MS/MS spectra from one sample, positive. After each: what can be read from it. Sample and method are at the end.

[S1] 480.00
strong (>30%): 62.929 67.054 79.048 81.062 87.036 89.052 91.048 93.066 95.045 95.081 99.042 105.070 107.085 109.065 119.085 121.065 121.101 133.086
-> Reads as inorganic or metal-containing ion. This scan alone may not settle the call. RT 8.0 min.

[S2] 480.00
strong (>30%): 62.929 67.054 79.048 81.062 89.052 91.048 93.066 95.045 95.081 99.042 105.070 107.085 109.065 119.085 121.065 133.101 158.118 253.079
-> Reads as inorganic or metal-containing ion. This scan alone may not settle the call. RT 8.0 min.

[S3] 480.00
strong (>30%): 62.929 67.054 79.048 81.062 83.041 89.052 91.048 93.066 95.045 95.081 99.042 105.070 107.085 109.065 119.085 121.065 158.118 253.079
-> Reads as inorganic or metal-containing ion. This scan alone may not settle the call. RT 8.0 min.

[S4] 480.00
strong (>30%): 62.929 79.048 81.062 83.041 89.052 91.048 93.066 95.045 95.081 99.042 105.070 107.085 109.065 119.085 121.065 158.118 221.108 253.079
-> Reads as inorganic or metal-containing ion. This scan alone may not settle the call. RT 8.0 min.

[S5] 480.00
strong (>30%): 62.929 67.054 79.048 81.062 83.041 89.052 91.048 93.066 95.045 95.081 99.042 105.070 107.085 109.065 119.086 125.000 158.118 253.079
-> Reads as inorganic or metal-containing ion. This scan alone may not settle the call. RT 8.1 min.

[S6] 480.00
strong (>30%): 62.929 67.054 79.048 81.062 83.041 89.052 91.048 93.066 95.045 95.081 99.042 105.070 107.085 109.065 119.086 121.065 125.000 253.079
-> Reads as inorganic or metal-containing ion. This scan alone may not settle the call. RT 8.1 min.

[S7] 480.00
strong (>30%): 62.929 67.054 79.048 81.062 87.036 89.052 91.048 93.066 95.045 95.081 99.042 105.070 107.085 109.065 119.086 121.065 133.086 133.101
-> Reads as inorganic or metal-containing ion. This scan alone may not settle the call. RT 8.1 min.

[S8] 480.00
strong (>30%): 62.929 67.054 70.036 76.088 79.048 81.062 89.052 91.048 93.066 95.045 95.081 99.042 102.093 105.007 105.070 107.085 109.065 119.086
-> Reads as inorganic or metal-containing ion. This scan alone may not settle the call. RT 8.1 min.

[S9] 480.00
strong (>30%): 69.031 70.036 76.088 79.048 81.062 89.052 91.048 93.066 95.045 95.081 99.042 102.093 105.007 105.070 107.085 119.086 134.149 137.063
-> Reads as inorganic or metal-containing ion. This scan alone may not settle the call. RT 8.1 min.

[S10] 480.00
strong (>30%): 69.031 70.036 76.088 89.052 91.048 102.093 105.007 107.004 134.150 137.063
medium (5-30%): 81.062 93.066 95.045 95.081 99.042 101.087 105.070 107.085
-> Reads as inorganic or metal-containing ion. This scan alone may not settle the call. RT 8.1 min.

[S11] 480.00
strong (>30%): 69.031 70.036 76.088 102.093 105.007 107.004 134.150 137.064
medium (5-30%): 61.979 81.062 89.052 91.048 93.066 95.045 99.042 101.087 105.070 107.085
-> Reads as inorganic or metal-containing ion. This scan alone may not settle the call. RT 8.1 min.

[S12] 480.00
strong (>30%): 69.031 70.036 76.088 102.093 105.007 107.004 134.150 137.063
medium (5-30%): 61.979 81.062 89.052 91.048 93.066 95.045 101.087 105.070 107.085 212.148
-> Reads as inorganic or metal-containing ion. This scan alone may not settle the call. RT 8.1 min.

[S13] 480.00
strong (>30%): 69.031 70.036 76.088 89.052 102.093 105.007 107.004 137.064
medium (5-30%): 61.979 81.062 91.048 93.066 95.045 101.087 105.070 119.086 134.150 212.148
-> Reads as inorganic or metal-containing ion. This scan alone may not settle the call. RT 8.1 min.

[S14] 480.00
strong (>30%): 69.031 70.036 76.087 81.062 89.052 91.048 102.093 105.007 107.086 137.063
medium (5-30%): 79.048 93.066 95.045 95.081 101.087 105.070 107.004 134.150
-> Reads as inorganic or metal-containing ion. This scan alone may not settle the call. RT 8.1 min.

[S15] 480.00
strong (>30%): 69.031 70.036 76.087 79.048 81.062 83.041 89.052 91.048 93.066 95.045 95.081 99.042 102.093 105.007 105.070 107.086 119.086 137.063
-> Reads as inorganic or metal-containing ion. This scan alone may not settle the call. RT 8.2 min.

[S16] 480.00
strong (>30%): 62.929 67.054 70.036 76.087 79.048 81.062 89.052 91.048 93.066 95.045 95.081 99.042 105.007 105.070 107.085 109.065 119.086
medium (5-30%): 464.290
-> Reads as inorganic or metal-containing ion. This scan alone may not settle the call. RT 8.2 min.

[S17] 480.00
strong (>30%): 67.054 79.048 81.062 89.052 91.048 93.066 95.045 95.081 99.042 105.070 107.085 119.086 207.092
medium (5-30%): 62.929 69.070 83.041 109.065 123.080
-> Reads as inorganic or metal-containing ion. This scan alone may not settle the call. RT 8.2 min.

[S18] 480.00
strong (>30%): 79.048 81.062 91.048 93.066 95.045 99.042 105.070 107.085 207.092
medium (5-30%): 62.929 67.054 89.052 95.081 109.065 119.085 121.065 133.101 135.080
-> Reads as inorganic or metal-containing ion. This scan alone may not settle the call. RT 8.2 min.

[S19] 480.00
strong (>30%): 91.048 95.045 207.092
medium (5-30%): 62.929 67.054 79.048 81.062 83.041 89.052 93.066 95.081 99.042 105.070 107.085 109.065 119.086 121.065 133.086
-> Reads as inorganic or metal-containing ion. This scan alone may not settle the call. RT 8.2 min.

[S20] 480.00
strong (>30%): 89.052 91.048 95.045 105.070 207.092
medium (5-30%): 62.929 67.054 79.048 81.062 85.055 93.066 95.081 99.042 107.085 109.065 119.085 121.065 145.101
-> Reads as inorganic or metal-containing ion. This scan alone may not settle the call. RT 8.2 min.

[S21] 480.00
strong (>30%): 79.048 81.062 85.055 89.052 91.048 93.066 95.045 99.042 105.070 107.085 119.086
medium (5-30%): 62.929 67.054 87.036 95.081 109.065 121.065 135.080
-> Reads as inorganic or metal-containing ion. This scan alone may not settle the call. RT 8.2 min.

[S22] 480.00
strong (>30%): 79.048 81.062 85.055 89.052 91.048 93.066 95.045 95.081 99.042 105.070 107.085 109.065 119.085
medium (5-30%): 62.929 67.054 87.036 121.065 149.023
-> Reads as inorganic or metal-containing ion. This scan alone may not settle the call. RT 8.2 min.

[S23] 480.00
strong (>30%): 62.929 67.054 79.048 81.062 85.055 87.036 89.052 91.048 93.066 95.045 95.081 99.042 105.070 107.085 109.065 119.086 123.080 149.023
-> Reads as inorganic or metal-containing ion. This scan alone may not settle the call. RT 8.2 min.

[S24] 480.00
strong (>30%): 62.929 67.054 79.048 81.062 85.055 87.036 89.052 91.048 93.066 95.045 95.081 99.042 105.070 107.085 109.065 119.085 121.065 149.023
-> Reads as inorganic or metal-containing ion. This scan alone may not settle the call. RT 8.2 min.

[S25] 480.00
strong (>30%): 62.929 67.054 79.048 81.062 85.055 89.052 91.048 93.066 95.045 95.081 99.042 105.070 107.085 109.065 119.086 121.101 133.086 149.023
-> Reads as inorganic or metal-containing ion. This scan alone may not settle the call. RT 8.2 min.

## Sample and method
Organism listed for the study: Water
Study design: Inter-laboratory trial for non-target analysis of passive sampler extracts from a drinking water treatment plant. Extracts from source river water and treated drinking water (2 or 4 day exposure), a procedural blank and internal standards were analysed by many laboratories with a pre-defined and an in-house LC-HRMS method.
Material: river water passive sampler extract
Method: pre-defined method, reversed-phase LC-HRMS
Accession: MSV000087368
